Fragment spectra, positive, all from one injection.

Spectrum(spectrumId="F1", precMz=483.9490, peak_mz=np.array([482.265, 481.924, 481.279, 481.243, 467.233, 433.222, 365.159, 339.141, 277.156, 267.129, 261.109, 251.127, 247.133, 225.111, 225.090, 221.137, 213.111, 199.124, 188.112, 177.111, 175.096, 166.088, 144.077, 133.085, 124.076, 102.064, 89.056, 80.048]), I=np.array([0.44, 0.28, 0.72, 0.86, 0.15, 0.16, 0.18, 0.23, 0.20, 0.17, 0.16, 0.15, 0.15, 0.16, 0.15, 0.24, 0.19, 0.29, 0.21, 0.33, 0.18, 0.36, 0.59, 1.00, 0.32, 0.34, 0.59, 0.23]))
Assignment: Small ions: 124.076 C7H10NO+. RT = 185 s

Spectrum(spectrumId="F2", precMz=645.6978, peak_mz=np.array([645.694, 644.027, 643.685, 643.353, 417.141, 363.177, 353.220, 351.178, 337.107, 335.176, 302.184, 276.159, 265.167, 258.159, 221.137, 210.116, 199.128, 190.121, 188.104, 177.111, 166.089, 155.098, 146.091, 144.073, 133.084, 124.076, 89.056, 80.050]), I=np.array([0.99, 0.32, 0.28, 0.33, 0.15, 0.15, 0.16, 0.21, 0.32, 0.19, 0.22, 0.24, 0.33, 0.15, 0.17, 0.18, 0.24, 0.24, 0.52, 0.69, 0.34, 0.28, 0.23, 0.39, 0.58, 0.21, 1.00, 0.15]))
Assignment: Small ions: 124.076 C7H10NO+, 80.050 C5H6N+. RT = 192 s

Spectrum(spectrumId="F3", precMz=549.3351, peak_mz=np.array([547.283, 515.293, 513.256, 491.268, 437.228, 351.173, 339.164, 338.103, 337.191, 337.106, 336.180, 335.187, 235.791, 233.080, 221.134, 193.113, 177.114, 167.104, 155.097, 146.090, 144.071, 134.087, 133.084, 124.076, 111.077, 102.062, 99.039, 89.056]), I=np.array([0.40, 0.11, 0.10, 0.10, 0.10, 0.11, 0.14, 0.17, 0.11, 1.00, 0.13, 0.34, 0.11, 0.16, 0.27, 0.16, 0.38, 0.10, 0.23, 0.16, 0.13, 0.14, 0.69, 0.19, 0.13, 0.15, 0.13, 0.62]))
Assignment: Small ions: 124.076 C7H10NO+. RT = 195 s

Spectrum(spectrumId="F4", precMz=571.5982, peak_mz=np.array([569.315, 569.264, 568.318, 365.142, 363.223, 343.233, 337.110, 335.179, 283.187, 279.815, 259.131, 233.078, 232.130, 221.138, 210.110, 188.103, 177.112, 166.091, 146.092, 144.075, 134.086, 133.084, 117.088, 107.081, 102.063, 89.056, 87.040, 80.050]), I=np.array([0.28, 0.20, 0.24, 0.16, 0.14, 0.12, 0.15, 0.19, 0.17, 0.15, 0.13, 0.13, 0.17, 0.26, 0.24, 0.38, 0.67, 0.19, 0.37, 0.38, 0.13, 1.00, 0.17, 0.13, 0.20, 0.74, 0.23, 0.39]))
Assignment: Small ions: 144.075 C5H10N3O2+, 80.050 C5H6N+. RT = 196 s

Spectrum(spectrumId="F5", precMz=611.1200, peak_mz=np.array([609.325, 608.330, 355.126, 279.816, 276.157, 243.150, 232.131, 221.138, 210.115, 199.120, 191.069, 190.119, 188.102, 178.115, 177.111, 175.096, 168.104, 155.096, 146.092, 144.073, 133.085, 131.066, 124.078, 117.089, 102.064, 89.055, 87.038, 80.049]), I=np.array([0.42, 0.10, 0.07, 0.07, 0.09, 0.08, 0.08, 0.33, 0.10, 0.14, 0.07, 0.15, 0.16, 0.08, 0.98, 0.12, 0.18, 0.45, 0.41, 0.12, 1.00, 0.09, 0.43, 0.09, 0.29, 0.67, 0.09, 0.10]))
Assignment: Small ions: 80.049 C5H6N+. RT = 198 s

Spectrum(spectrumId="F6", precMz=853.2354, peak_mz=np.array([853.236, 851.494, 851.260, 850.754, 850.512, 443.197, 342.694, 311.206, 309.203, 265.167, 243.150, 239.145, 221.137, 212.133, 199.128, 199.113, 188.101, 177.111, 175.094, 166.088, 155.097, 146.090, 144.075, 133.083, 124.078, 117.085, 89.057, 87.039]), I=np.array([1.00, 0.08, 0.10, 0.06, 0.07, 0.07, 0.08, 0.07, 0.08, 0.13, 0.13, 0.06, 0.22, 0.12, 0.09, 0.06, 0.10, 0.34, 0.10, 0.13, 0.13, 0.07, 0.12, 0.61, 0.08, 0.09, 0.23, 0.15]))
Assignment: Small ions: 146.090 C5H12N3O2+, 144.075 C5H10N3O2+. RT = 204 s

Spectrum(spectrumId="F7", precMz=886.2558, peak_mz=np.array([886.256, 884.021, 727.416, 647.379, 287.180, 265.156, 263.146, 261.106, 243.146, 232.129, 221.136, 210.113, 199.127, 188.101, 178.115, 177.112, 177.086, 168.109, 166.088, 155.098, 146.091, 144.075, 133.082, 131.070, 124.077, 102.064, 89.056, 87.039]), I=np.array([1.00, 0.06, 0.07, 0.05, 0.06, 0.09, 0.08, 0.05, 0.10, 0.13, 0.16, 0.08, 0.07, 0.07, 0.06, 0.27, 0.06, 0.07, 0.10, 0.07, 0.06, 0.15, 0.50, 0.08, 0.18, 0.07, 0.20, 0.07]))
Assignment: Small ions: 144.075 C5H10N3O2+, 102.064 C3H8N3O+. RT = 205 s

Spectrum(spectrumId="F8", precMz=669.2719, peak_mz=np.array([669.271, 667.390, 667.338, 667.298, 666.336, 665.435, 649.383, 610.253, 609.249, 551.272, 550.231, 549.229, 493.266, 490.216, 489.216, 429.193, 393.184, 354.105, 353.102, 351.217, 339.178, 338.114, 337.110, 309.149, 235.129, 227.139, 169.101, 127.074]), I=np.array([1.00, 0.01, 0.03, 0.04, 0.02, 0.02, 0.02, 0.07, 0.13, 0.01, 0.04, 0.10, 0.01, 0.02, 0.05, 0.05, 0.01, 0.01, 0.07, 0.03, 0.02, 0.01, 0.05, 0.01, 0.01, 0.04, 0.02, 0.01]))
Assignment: Mass differences fit C2H4O2 to 609.249. Small ions: 169.101 C13H13+. RT = 225 s

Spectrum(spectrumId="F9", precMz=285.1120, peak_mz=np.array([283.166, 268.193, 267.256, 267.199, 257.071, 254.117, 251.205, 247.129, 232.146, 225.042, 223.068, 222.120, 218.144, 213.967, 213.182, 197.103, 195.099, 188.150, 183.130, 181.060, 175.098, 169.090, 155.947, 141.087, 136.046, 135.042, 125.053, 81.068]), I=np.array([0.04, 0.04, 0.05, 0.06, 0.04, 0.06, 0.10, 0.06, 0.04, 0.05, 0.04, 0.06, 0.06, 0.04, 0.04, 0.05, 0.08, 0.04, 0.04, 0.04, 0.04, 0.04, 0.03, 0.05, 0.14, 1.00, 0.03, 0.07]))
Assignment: Tentative composition C17H17O4+. RT = 230 s.
Peak formulas, by exact mass: 135.042: C8H7O2+

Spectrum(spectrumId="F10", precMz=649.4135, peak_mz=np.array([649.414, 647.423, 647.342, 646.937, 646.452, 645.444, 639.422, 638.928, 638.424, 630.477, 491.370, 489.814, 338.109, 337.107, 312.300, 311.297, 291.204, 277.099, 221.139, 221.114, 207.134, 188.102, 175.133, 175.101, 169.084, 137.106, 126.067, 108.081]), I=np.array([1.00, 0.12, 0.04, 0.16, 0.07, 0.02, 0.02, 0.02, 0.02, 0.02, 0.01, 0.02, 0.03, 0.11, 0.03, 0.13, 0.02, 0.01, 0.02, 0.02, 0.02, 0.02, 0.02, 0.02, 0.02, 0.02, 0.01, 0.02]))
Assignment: Small ions: 137.106 C8H13N2+, 108.081 C7H10N+. RT = 336 s

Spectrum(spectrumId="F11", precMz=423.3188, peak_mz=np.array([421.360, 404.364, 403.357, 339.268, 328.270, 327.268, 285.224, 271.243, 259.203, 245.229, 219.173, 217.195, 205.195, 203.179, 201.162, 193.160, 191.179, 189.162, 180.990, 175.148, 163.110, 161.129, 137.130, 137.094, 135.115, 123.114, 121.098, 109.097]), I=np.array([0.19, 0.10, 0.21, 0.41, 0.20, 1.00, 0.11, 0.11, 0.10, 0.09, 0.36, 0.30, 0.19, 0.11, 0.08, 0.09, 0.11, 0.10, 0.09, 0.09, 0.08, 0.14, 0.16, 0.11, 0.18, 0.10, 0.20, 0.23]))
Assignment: No confident match or formula. RT = 362 s

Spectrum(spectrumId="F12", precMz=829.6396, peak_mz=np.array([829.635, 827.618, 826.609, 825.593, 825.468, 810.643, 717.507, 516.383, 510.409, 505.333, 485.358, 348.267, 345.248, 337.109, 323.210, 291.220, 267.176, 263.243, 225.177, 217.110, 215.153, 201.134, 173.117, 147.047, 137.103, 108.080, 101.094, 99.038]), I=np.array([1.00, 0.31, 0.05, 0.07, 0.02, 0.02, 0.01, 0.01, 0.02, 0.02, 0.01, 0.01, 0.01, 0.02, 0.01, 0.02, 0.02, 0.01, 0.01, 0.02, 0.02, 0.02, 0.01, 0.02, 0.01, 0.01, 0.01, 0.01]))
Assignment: Tentative composition C46H90N2O8P+. This ion alone may not settle the call. RT = 371 s

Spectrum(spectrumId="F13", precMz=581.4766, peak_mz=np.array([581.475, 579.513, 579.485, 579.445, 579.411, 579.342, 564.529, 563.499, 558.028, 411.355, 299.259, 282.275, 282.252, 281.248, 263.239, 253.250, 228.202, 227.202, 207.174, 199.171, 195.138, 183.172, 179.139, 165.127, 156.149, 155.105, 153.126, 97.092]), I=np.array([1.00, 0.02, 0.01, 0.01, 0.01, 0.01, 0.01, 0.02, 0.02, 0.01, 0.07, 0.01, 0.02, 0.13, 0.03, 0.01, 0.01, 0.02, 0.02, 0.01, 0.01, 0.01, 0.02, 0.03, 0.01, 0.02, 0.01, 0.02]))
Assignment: Not annotated. RT = 419 s

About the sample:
Organism or sample type: Homo sapiens
Mass spectrometer: maXis
Material: skin
Clinical group: healthy
Study: DrugMetabolism
Tags: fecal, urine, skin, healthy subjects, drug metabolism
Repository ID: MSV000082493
